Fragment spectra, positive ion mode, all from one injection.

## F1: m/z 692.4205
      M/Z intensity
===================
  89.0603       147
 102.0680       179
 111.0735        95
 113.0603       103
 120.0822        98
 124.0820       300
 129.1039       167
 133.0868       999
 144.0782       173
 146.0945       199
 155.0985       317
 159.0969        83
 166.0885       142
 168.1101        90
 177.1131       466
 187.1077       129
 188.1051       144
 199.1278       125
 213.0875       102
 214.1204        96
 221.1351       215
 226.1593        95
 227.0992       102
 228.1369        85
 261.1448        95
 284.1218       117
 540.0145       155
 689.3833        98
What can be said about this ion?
Fragments with one fitting formula: 113.0603 C6H9O2+, 89.0603 C4H9O2+. Formula: undetermined. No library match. RT 5.3 min.

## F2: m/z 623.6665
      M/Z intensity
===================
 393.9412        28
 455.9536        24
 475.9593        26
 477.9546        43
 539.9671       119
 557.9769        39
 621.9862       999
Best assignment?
Reads as inorganic or metal-containing ion. (p = 0.80). RT 5.7 min.

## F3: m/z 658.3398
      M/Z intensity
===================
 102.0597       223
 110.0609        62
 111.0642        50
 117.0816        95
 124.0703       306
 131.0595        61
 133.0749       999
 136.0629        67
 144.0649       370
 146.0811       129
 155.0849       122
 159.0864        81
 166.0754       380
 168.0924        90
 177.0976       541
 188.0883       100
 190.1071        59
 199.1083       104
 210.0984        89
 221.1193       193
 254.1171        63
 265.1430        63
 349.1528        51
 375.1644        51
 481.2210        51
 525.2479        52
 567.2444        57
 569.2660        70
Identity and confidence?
Fragments with one fitting formula: 155.0849 C12H11+, 146.0811 C6H12NO3+, 110.0609 C6H8NO+. Formula: undetermined. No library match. RT 5.7 min.

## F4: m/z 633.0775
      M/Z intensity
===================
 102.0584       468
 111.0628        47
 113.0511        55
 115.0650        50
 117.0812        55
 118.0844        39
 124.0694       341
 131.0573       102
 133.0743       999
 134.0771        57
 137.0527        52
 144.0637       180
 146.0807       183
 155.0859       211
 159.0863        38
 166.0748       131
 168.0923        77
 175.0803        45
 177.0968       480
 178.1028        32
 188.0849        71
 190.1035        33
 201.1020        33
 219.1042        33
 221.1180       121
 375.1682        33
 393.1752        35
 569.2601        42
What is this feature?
Fragments with one fitting formula: 155.0859 C12H11+, 146.0807 C6H12NO3+. Formula: undetermined. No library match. RT 6.0 min.

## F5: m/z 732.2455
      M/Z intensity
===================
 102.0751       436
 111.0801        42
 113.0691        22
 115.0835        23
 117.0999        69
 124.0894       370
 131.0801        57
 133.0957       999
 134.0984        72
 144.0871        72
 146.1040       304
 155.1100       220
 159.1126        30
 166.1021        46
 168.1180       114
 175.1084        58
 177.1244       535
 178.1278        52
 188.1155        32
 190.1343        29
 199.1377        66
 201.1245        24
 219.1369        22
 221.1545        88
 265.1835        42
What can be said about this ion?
Fragments with one fitting formula: 133.0957 C5H13N2O2+, 131.0801 C5H11N2O2+. Formula: undetermined. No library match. RT 6.1 min.

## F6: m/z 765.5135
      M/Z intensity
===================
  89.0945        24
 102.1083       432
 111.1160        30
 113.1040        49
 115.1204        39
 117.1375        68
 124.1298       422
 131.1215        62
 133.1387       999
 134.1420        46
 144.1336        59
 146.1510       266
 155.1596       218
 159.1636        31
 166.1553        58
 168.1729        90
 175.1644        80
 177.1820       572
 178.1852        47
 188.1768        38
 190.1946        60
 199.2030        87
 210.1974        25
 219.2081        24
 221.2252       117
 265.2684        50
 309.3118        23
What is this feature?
Fragments with one fitting formula: 168.1729 C11H22N+, 117.1375 C6H17N2+. Formula: undetermined. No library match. RT 6.2 min.

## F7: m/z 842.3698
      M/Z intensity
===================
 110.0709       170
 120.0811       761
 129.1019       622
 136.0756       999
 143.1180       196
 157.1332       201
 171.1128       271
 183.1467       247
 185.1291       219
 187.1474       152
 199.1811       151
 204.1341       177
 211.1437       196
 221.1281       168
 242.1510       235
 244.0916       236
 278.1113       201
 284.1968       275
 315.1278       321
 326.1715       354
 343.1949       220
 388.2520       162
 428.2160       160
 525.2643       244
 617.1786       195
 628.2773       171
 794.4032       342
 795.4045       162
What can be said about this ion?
Fragments with one fitting formula: 120.0811 C8H10N+. Commonly read as 120.0811 (phenylalanine immonium), though other structures fit. Formula: undetermined. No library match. RT 7.4 min.

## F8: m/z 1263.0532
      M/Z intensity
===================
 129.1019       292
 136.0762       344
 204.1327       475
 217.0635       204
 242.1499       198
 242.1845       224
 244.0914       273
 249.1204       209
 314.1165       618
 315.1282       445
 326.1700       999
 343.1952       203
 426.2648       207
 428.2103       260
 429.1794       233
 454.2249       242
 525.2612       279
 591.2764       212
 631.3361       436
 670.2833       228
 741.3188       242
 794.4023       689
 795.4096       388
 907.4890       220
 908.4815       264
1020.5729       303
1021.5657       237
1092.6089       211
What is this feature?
Fragments with one fitting formula: 136.0762 C8H10NO+. Commonly read as 136.0762 (tyrosine immonium), though other structures fit. Formula: undetermined. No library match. RT 7.6 min.

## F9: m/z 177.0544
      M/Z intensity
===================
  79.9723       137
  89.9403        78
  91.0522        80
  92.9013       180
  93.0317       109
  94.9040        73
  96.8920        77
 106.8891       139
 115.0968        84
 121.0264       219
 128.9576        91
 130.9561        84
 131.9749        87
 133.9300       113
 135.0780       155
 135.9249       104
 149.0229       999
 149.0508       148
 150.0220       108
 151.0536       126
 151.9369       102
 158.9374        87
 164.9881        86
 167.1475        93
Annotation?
Ion C10H9O3+, likely [M+H]+ of C10H8O3; structure open. Much of the strong signal is not assigned to this ion. RT 8.3 min.

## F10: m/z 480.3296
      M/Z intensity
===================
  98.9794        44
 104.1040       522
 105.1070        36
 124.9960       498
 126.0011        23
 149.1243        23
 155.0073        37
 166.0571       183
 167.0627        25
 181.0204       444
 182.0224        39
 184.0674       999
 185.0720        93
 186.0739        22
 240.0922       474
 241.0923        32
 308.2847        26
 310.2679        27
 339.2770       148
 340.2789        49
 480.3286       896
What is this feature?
Ion formula probably C27H46NO6+. This spectrum alone may not be enough to confirm it. Much of the strong signal is not assigned to this ion. RT 8.9 min.

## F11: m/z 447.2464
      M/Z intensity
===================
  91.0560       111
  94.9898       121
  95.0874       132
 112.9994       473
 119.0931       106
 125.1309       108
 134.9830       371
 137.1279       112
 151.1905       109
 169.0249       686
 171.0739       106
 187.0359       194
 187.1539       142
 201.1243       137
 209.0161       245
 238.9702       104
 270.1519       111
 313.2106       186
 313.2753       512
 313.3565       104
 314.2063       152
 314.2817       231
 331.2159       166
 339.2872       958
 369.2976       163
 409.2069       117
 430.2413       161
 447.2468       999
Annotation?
Fragments with one fitting formula: 125.1309 C9H17+. Candidate ion formulas, none certain: C20H41NaO7P+, score 0.22. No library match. RT 11.3 min.

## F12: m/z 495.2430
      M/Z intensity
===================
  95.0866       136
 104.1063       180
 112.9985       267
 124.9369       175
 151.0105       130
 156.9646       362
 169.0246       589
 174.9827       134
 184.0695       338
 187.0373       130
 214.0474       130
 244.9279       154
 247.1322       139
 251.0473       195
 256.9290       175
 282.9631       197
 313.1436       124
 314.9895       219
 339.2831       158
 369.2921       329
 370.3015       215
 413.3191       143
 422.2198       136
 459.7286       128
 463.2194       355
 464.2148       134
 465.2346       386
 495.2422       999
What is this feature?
Losses from the precursor: CH2O to 465.2346, CH4O to 463.2194. Fragments with one fitting formula: 104.1063 C5H14NO+, 95.0866 C7H11+. Commonly read as 104.1063 (choline), though other structures fit. Formula: undetermined. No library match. RT 11.3 min.

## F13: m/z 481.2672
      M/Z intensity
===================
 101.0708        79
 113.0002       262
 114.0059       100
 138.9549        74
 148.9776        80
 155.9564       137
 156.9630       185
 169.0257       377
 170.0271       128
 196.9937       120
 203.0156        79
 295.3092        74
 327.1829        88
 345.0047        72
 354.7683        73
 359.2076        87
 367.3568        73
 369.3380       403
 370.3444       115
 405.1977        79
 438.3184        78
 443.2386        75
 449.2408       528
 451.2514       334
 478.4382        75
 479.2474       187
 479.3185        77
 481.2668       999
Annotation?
Losses from the precursor: CH4O to 449.2408. Fragments with one fitting formula: 101.0708 C4H9N2O+. Formula: undetermined. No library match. RT 12.1 min.

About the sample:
Organism: Homo sapiens
Instrument: maXis
Sample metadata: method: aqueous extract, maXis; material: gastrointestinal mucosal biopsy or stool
Project: Human dataset
